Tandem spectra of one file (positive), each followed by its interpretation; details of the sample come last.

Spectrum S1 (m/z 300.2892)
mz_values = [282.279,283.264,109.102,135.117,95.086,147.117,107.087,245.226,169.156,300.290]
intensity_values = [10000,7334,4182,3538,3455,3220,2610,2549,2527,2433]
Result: Likely Palmitoylethanolamide, CCCCCCCCCCCCCCCC(=O)NCCO or a close isomer (C18H37NO2, [M+H]+). Retention time: 10.7 min.
Ranked candidates for C18H37NO2 [M+H]+: Palmitoylethanolamide, CCCCCCCCCCCCCCCC(=O)NCCO, p=30%; N-(3-hydroxypropyl)pentadecanamide, CCCCCCCCCCCCCCC(=O)NCCCO, p=7%; not listed, p=63%
Peak formulas, by exact mass: 95.086 C7H11+; 109.102 C8H13+; 135.117 C10H15+; 147.117 C11H15+; 282.279 C18H36NO+; 300.290 C18H38NO2+ precursor

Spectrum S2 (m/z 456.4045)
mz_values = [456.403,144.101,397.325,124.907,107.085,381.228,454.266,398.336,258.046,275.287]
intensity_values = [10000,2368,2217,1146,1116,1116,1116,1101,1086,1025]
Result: Tentative composition C27H54NO4+. Retention time: 11.4 min.

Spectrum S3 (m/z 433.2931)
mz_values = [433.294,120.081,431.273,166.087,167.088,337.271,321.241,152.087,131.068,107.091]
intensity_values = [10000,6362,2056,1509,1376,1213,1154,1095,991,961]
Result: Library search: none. Formula: undetermined. By mass alone: 166.087 C9H12NO2+, 120.081 C8H10N+. Retention time: 12.5 min.

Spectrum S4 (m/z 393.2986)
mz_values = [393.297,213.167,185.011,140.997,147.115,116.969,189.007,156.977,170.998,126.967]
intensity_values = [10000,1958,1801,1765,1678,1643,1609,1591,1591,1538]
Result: Tentative composition C24H41O4+. Much of the strong signal is not assigned to this ion. Retention time: 12.7 min.

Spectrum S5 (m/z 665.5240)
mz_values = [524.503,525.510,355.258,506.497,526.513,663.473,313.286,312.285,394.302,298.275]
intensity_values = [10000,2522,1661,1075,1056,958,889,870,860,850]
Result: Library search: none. Formula: undetermined. Mass differences fit C2H8NO4P to 524.503. Retention time: 12.7 min.

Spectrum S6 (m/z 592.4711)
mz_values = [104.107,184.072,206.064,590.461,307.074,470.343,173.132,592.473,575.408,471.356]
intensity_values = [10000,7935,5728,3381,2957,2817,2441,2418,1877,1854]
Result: Tentative composition C32H67NO6P+. Retention time: 12.9 min.

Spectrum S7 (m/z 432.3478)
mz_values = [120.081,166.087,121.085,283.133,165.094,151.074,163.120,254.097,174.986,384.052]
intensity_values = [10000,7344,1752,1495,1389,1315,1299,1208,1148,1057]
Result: Composition C27H46NO3+; not identified further. Retention time: 13.0 min.

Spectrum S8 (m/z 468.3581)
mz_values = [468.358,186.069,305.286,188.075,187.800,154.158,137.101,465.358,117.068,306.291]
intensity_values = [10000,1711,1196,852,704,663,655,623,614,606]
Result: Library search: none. Formula: undetermined. By mass alone: 154.158 C10H20N+. Retention time: 13.0 min.

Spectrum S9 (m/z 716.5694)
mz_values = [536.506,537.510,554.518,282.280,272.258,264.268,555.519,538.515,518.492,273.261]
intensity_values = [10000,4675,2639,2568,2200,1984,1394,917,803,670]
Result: Composition C40H78NO9+; not identified further. Retention time: 13.7 min.

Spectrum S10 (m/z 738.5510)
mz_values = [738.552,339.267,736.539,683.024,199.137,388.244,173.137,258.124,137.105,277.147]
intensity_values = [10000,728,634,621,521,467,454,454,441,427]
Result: Composition C40H77NNaO9+; not identified further. Another ion of the same compound would help confirm this. Retention time: 13.8 min.

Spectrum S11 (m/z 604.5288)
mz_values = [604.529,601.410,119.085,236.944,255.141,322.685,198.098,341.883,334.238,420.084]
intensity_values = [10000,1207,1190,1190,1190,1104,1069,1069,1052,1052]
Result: Composition C36H71NNaO4+; not identified further. Another ion of the same compound would help confirm this. Retention time: 14.0 min.

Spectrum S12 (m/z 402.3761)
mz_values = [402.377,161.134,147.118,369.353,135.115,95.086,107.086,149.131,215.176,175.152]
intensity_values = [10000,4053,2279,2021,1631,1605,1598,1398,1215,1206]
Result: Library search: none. Formula: undetermined. By mass alone: 95.086 C7H11+. Retention time: 14.6 min.

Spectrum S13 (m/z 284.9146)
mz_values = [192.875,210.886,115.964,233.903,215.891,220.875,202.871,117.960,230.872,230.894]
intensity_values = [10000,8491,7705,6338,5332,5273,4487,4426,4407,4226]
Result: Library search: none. Formula: undetermined. Retention time: 15.1 min.

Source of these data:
The study covers: Homo sapiens, Rattus norvegicus
Acquired on: maXis
Preparation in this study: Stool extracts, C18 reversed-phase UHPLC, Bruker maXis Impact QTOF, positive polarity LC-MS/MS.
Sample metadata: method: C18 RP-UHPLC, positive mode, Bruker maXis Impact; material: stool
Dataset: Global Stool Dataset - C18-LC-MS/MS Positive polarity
Tags: Stool
